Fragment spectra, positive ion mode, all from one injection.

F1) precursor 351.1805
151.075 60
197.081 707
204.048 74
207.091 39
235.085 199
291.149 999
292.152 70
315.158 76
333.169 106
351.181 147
Ion formula C19H27O6+; adduct and structure open. This scan alone may not settle the call. Much of the strong signal is not assigned to this ion. Observed at 325 s.

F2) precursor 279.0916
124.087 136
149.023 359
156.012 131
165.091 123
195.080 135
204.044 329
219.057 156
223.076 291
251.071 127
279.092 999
Small ions: 165.091 C10H13O2+, 124.087 C6H10N3+. Observed at 370 s.

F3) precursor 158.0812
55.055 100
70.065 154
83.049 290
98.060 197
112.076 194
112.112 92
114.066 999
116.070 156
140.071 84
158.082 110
C7H12NO3+; most likely C7H11NO3 as [M+H]+. No structure assigned. Observed at 354 s.

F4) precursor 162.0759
56.050 116 C3H6N+
74.060 360 C3H8NO+ (C3H4O3 lost)
76.039 346 C2H6NO2+ (C4H6O2 lost)
98.023 190 C4H4NO2+ (C2H8O2 lost)
102.055 225 C4H8NO2+ (C2H4O2 lost)
105.033 999
120.065 367 C4H10NO3+ (C2H2O lost)
126.054 104 C6H8NO2+ (2 H2O lost)
132.991 158
144.065 114 C6H10NO3+ (H2O lost)
C6H12NO4+; most likely C6H11NO4 as [M+H]+. No structure assigned. Confidence 0.92. Observed at 498 s.
Ranked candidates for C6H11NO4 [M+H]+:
- 6% N-acetyl-threonine, CC(=O)NC(C(=O)O)C(C)O
- 4% 3-hydroxybutyroyl glycine, CC(O)CC(=O)NCC(=O)O
- 90% not listed

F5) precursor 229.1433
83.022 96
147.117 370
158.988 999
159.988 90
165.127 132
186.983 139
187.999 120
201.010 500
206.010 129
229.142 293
Best ion formula, uncertain: C12H21O4+. This spectrum alone may not be enough to confirm it. Much of the strong signal is not assigned to this ion. Observed at 740 s.

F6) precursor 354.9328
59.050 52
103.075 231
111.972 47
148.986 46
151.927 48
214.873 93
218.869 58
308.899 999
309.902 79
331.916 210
Likely inorganic or metal-containing ion. Confidence 0.80. Observed at 500 s.

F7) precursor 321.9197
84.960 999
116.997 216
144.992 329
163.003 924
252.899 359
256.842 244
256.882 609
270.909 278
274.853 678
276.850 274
Likely inorganic or metal-containing ion. Confidence 0.80. Observed at 719 s.

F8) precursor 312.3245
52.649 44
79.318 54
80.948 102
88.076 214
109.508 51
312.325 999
Best ion formula, uncertain: C20H42NO+. This scan alone may not settle the call. Observed at 517 s.

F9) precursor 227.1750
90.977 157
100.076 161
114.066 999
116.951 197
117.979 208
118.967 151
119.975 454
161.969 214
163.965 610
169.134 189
Best ion formula, uncertain: C12H23N2O2+. Much of the strong signal is not assigned to this ion. Observed at 551 s.

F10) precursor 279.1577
124.087 98
149.023 424 C8H5O3+
156.012 98
177.090 67 C11H13O2+
185.074 92
191.081 122
204.043 303
209.140 83
219.057 141
219.138 999 C14H19O2+ (C2H4O2 lost)
Best ion formula, uncertain: C16H23O4+. Confidence 0.60. Observed at 322 s.

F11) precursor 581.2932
71.937 51
126.022 991 C2H8NO3S+
149.132 60 C11H17+
323.272 83 C24H35+
341.283 115 C24H37O+
466.300 999 C23H48NO4S2+
467.302 81
Likely taurolithocholate sulfate, CC(CCC(=O)NCCS(=O)(=O)O)C1CCC2C3CCC4CC(OS(=O)(=O)O)CCC4(C)C3CCC12C (C26H45NO8S2, [M+NH4]+). Likely class: Steroids and steroid derivatives. Confidence 0.77. Observed at 331 s.
Ranked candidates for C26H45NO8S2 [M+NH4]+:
- 77% taurolithocholate sulfate, CC(CCC(=O)NCCS(=O)(=O)O)C1CCC2C3CCC4CC(OS(=O)(=O)O)CCC4(C)C3CCC12C
- 23% not listed

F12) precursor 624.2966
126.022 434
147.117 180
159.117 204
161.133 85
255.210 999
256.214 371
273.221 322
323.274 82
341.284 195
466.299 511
Small ions: 161.133 C12H17+, 159.117 C12H15+, 147.117 C11H15+. Observed at 324 s.

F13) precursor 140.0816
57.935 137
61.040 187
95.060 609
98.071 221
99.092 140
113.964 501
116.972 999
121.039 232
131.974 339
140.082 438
Best ion formula, uncertain: C6H10N3O+. This spectrum alone may not be enough to confirm it. Observed at 528 s.

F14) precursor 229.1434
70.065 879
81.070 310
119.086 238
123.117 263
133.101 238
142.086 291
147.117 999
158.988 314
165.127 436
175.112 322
Losses from the precursor: 3 H2O to 175.112, CH2O2 + H2O to 165.127. Small ions: 165.127 C11H17O+, 123.117 C9H15+, 81.070 C6H9+, 70.065 C4H8N+. Possible markers: 70.065 (proline immonium). Observed at 334 s.

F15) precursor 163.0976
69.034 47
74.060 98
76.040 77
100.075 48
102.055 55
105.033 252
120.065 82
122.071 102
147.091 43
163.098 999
Best ion formula, uncertain: C8H11N4+. This spectrum alone may not be enough to confirm it. Observed at 529 s.

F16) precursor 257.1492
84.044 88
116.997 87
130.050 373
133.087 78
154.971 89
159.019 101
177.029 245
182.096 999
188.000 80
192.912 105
Small ions: 130.050 C5H8NO3+, 84.044 C4H6NO+. Observed at 441 s.

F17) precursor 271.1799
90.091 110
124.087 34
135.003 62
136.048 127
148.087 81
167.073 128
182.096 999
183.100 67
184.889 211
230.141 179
Tentative formulas, best first: C17H23N2O+ (score 0.44, explains 45%). Small ions: 90.091 C4H12NO+. Observed at 707 s.

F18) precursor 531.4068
57.070 242 C4H9+
69.070 64 C5H9+
71.086 232 C5H11+
73.029 211 C3H5O2+
77.006 48 C2H5OS+
85.101 138 C6H13+
97.101 79 C7H13+
105.000 999 C3H5O2S+
111.117 56 C8H15+
123.011 63 C3H7O3S+
[M+H]+ of C30H58O5S; probably CCCCCCCCCCCCOC(=O)CCSCCC(=O)OCCCCCCC(O)CCCCC or a near isomer. Likely class: Carboxylic acids and derivatives. Confidence 0.87. Observed at 572 s.
Ranked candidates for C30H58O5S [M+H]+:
- 30% Didodecyl 3,3'-sulphinylbispropionate, CCCCCCCCCCCCOC(=O)CC[S+]([O-])CCC(=O)OCCCCCCCCCCCC
- 5% CCCCCCCCCCCCOC(=O)CCSCCC(=O)OCCCCCCC(O)CCCCC
- 4% CCCCCCCCCCCCOC(=O)CCSCC(O)C(=O)OCCCCCCCCCCCC
- 3% CC(C)CCCCCCCCCOC(=O)CC[S+]([O-])CCC(=O)OCCCCCCCCCC(C)C (in silico)
- 3% CCCCCCCCCCCCOC(=O)CCSCCC(=O)OCCCCCCCCCCCCO (in silico)
- 55% not listed

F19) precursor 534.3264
69.070 66 C5H9+
76.040 999 C2H6NO2+
81.070 62 C6H9+
95.086 101 C7H11+
121.101 122 C9H13+
135.117 68 C10H15+
141.018 67 C6H5O4+
265.252 157 C18H33O+
340.285 913 C20H38NO3+
341.290 108
C26H48NO10+; most likely C26H47NO10 as [M+H]+. No structure assigned. Likely class: Carboxylic acids and derivatives. Confidence 0.89. Observed at 317 s.
Ranked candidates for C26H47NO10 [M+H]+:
- 13% CCCCCCC(CCCCCCCCCCC(=O)NCC(=O)O)OC1OC(C(=O)O)C(O)C(O)C1O (in silico)
- 87% not listed

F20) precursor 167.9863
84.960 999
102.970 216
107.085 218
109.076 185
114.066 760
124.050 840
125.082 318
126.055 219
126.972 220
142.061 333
No confident match or formula. Observed at 488 s.

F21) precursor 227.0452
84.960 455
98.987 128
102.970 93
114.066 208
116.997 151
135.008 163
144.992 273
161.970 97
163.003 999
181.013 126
Unknown. Observed at 375 s.

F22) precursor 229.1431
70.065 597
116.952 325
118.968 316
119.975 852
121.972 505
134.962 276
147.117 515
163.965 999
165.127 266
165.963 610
Losses from the precursor: CH2O2 + H2O to 165.127. Small ions: 165.127 C11H17O+, 70.065 C4H8N+. Possible markers: 70.065 (proline immonium). Observed at 470 s.

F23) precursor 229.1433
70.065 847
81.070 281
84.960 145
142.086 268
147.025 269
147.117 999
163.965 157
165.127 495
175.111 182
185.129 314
Losses from the precursor: CH2O2 + H2O to 165.127. Small ions: 165.127 C11H17O+, 81.070 C6H9+, 70.065 C4H8N+. Possible markers: 70.065 (proline immonium). Observed at 380 s.

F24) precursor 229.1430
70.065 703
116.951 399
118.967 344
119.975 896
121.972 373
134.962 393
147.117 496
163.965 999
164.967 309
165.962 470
Small ions: 70.065 C4H8N+. Possible markers: 70.065 (proline immonium). Observed at 513 s.

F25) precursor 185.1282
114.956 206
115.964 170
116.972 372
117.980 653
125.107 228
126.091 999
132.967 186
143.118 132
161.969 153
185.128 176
[M+H]+ of C9H16N2O2; best candidate, uncertain: N-[3-(2-oxopyrrolidin-1-yl)propyl]acetamide, CC(=O)NCCCN1CCCC1=O. Much of the strong signal is not assigned to this ion. Observed at 529 s.

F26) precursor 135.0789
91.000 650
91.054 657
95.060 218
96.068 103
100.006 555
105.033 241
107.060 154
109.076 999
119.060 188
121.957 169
Small ions: 119.060 C7H7N2+, 107.060 C6H7N2+, 95.060 C5H7N2+, 91.054 C7H7+. Possible markers: 91.054 (benzyl or tropylium). Observed at 529 s.

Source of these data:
Organism: Homo sapiens
MS platform: Q Exactive
Clinical group: type 1 diabetes, overweight
Method: C18 RP-UHPLC, positive mode, Q Exactive
Material: urine
Data set: IIN - Seed Urine Data
MassIVE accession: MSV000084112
